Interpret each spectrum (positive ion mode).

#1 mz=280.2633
55.0549 23 C4H7+
57.0706 24 C4H9+
67.0549 33 C5H7+
69.0705 42 C5H9+
71.0861 18 C5H11+
81.0704 49 C6H9+
83.0861 34 C6H11+
93.0703 18 C7H9+
95.0859 59 C7H11+
97.1016 20 C7H13+
99.0808 17 C6H11O+
107.0859 17 C8H11+
109.1015 36 C8H13+
121.1014 15
123.1169 12 C9H15+
133.1013 25
147.0804 94
147.1166 19
155.0856 13
181.1011 90
195.1169 17
197.1323 21
199.1120 13
201.0912 13
213.1274 13
223.1481 100
241.1585 13
265.1947 21
-> The ion is C18H34NO+. (p = 1.00). Observed at 9.5 min.

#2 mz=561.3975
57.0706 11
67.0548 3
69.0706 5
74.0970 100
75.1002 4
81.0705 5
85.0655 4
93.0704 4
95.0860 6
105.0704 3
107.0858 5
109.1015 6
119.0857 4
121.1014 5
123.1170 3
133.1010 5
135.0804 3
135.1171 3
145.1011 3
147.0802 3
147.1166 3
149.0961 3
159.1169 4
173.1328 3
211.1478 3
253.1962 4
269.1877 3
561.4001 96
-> Tentative composition C28H58NaO9+. This ion alone may not settle the call. Observed at 9.5 min.

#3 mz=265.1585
67.0548 17 C5H7+
69.0705 20 C5H9+
81.0704 27 C6H9+
83.0859 14 C6H11+
93.0702 17 C7H9+
95.0859 29 C7H11+
105.0703 14 C8H9+
107.0858 16 C8H11+
109.1016 18 C8H13+
119.0858 15 C9H11+
121.1012 24
155.0853 31 C12H11+
159.1167 19
181.1010 50 C14H13+ (C5H8O lost)
183.1168 18 C14H15+ (C5H6O lost)
185.1326 19 C14H17+ (C5H4O lost)
195.1170 54 C15H15+ (C4H6O lost)
197.1320 22 C15H17+ (C4H4O lost)
203.1430 35
207.1167 29 C16H15+ (C3H6O lost)
211.1114 20 C15H15O+ (C4H6 lost)
221.1534 14
223.1109 21
223.1474 58
224.1206 20 C16H16O+•
225.1271 56 C16H17O+ (C3H4 lost)
250.1349 39 C18H18O+•
265.1577 100 C19H21O+ (precursor)
-> The ion is C19H21O+. (p = 0.95). Observed at 9.5 min.

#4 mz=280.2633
55.0549 33 C4H7+
57.0706 47 C4H9+
67.0548 54 C5H7+
69.0705 67 C5H9+
71.0861 38 C5H11+
81.0704 79 C6H9+
83.0860 53 C6H11+
85.0653 18 C5H9O+
85.1017 19 C6H13+
93.0704 33 C7H9+
95.0496 18 C6H7O+
95.0859 96 C7H11+
97.1016 30 C7H13+
105.0703 20 C8H9+
107.0858 28 C8H11+
109.1014 50 C8H13+
119.0857 26 C9H11+
121.1012 30
123.1171 23 C9H15+
133.1012 27
147.1167 19
195.1167 23
211.1118 18
223.1116 30
245.2256 17
265.1597 22
266.1300 100
267.1342 18
-> Likely formula C18H30O ([M+NH4]+, ion C18H34NO+). (p = 0.85). Observed at 9.4 min.

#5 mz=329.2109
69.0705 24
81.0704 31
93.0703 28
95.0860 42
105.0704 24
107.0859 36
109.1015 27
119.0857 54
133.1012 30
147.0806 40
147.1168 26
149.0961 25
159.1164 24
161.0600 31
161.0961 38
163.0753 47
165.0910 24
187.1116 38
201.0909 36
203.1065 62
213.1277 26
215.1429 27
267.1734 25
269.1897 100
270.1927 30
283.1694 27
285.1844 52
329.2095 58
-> Losses from the precursor: C2H6O to 283.1694, C2H4O2 to 269.1897. Ranked ion formulas (unconfirmed): C21H29O3+, score 0.90. Under C21H29O3+: fragment formulas: 285.1844 C19H25O2+, 283.1694 C19H23O2+, 269.1897 C19H25O+, 215.1429 C15H19O+, 213.1277 C15H17O+, 203.1065 C13H15O2+, 201.0909 C13H13O2+, 187.1116 C13H15O+, 165.0910 C10H13O2+, 163.0753 C10H11O2+, 161.0961 C11H13O+, 161.0600 C10H9O2+, 149.0961 C10H13O+, 147.0806 C10H11O+, 119.0857 C9H11+, 109.1015 C8H13+, 107.0859 C8H11+, 105.0704 C8H9+, 95.0860 C7H11+, 93.0703 C7H9+, 81.0704 C6H9+, 69.0705 C5H9+. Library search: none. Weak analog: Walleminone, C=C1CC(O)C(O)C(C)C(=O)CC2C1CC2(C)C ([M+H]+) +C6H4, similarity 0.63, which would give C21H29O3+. Observed at 9.4 min.

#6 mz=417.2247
57.0706 29 C4H9+
67.0547 16 C5H7+
69.0705 21 C5H9+
71.0496 17 C4H7O+
71.0862 24 C5H11+
74.0970 100
81.0704 35 C6H9+
93.0704 26 C7H9+
95.0860 39 C7H11+
105.0703 21 C8H9+
107.0859 30 C8H11+
109.1014 31 C8H13+
119.0858 25 C9H11+
120.0556 23
121.1013 21
123.1170 29 C9H15+
133.1012 24
135.0804 14 C9H11O+
135.1170 19 C10H15+
139.1116 25 C9H15O+
145.1012 19
147.1167 16
159.1170 22
171.1171 13 C13H15+
187.1482 14 C14H19+
253.1947 22 C19H25+
268.2999 18
399.2114 14
-> Likely formula C22H34O6 ([M+Na]+, ion C22H34NaO6+). (p = 0.78). Observed at 9.5 min.

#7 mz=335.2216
55.0549 37 C4H7+
57.0705 37 C4H9+
67.0548 46 C5H7+
69.0705 72 C5H9+
81.0704 100 C6H9+
83.0860 57 C6H11+
93.0703 46 C7H9+
95.0859 98 C7H11+
97.1015 32 C7H13+
105.0701 29 C8H9+
107.0858 58 C8H11+
109.0650 23 C7H9O+
109.1014 67 C8H13+
119.0856 34 C9H11+
121.1013 58
123.1169 42 C9H15+
133.1011 42
135.1167 38 C10H15+
145.1012 25
147.1169 34
149.0596 29 C9H9O2+
149.1326 23 C11H17+
159.1169 27
161.1323 33 C12H17+
271.2043 34
289.2159 26 C19H29O2+ (CH2O2 lost)
317.2102 30
335.2191 30 C20H31O4+ (precursor)
-> Likely formula C20H30O4 ([M+H]+, ion C20H31O4+). A better scan would help confirm this. (p = 0.78). Observed at 9.2 min.

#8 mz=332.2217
55.0549 9 C4H7+
67.0548 15 C5H7+
69.0705 21 C5H9+
81.0704 28 C6H9+
83.0860 18 C6H11+
93.0703 10 C7H9+
95.0859 32 C7H11+
97.1015 10 C7H13+
105.0701 9 C8H9+
107.0857 14 C8H11+
109.1014 22 C8H13+
119.0857 10 C9H11+
121.1013 16
123.1170 11 C9H15+
133.1012 15
147.0803 9 C10H11O+
147.1167 17
159.1169 9
185.1325 9 C14H17+
209.1323 100
210.1357 20
227.1426 13 C16H19O+
245.2264 9 C18H29+ (C2HNO3 lost)
251.1792 25 C19H23+ (CH7NO3 lost)
269.1896 37 C19H25O+ (CH5NO2 lost)
270.1930 9
287.1999 12
315.1952 10 C20H27O3+ (NH3 lost)
-> Likely formula C20H26O3 ([M+NH4]+, ion C20H30NO3+). (p = 0.99). Observed at 9.3 min.
Structure candidates for C20H26O3 [M+NH4]+, most likely first: CC(C)c1ccc2c(c1)C(=O)CC1C(C)(C(=O)O)CCCC21C (0.19) | CC(C)c1ccc2c(c1)C(O)C1OC(=O)C3(C)CCCC2(C)C13 (in silico) (0.05) | other (0.76)

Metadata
Source given for the study: environmental samples
MS platform: Q Exactive HF
Preparation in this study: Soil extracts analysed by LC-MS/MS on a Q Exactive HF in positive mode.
Sample: method: positive mode LC-MS/MS, Q Exactive HF; material: forest soil; setting: forest
Study: Tuebingen Forest Soil Meta-Metabolome
